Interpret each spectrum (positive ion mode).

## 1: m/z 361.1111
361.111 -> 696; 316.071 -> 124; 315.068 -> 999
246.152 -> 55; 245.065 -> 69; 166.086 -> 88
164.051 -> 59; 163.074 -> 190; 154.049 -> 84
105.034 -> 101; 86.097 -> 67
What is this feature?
Precursor loses C2H6O to 315.068. By mass alone: 86.097 C5H12N+. RT 31 s.

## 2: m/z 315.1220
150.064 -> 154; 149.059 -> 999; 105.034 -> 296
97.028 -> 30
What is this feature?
[M+H]+ of C18H18O5; best candidate, uncertain: Diethylene glycol dibenzoate, O=C(OCCOCCOC(=O)c1ccccc1)c1ccccc1. Confidence 0.69. RT 45 s.
Peaks:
149.059 C9H9O2+ (loss of C9H10O3)
105.034 C7H5O+
Candidates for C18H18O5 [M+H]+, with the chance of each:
0.69 Diethylene glycol dibenzoate, O=C(OCCOCCOC(=O)c1ccccc1)c1ccccc1
0.31 none of these

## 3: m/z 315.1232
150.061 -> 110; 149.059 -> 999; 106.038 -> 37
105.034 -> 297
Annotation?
[M+H]+ of C18H18O5; best candidate, uncertain: Diethylene glycol dibenzoate, O=C(OCCOCCOC(=O)c1ccccc1)c1ccccc1. Confidence 0.69. RT 112 s.
Peaks:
149.059 C9H9O2+ (loss of C9H10O3)
105.034 C7H5O+
Candidates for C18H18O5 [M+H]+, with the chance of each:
0.69 Diethylene glycol dibenzoate, O=C(OCCOCCOC(=O)c1ccccc1)c1ccccc1
0.31 none of these

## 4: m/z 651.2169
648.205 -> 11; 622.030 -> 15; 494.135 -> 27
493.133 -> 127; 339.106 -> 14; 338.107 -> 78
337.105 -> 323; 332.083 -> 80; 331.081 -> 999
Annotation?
Best ion formula, uncertain: C36H36NaO10+. This scan alone may not settle the call. Confidence 0.52. RT 137 s.

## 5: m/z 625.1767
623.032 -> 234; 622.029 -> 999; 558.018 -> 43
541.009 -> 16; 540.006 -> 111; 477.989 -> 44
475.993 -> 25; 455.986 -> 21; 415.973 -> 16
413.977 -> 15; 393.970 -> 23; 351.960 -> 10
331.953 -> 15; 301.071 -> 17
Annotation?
The ion is C28H33O16+. Some main peaks are unassigned, so the spectrum may be mixed. RT 139 s.

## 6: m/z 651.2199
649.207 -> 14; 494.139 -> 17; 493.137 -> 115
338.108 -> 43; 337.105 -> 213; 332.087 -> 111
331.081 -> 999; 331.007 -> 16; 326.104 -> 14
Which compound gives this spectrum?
Best ion formula, uncertain: C36H36NaO10+. This scan alone may not settle the call. Confidence 0.81. RT 144 s.

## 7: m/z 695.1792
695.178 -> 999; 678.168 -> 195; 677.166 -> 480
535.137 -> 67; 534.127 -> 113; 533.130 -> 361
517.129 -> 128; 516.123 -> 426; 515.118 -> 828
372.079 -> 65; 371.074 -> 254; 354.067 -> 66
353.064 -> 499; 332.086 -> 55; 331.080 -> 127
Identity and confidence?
Best ion formula, uncertain: C29H36NaO18+. Confidence 0.60. RT 153 s.
Peaks:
695.178 C29H36NaO18+ precursor
677.166 C29H34NaO17+ (loss of H2O)
517.129 C23H26NaO12+ (loss of C6H10O6)
516.123 C23H25NaO12+•
515.118 C23H24NaO12+ (loss of C6H12O6)
371.074 C17H16NaO8+

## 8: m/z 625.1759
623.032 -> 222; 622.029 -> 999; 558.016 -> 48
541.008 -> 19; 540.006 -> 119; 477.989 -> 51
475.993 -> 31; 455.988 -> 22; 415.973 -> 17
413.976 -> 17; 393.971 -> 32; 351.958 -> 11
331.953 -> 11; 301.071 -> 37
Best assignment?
The ion is C28H33O16+. Some main peaks are unassigned, so the spectrum may be mixed. RT 155 s.

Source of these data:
Source given for the study: food metagenome
Acquired on: maXis
Study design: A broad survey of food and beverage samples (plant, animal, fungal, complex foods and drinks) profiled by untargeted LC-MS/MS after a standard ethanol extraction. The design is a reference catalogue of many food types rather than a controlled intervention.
Sample metadata: setting: solid material, frozen; method: C18 reverse phase UHPLC, ESI positive, Bruker maXis impact HD; material: Beans_dry_cooked_NS_as_to_type_and_as_to_fat_added_in_cooking; extract: ethanol-water (19:1); food category: food_source_plant
Project: GFOP - Food - Beverage - Data set 1
MassIVE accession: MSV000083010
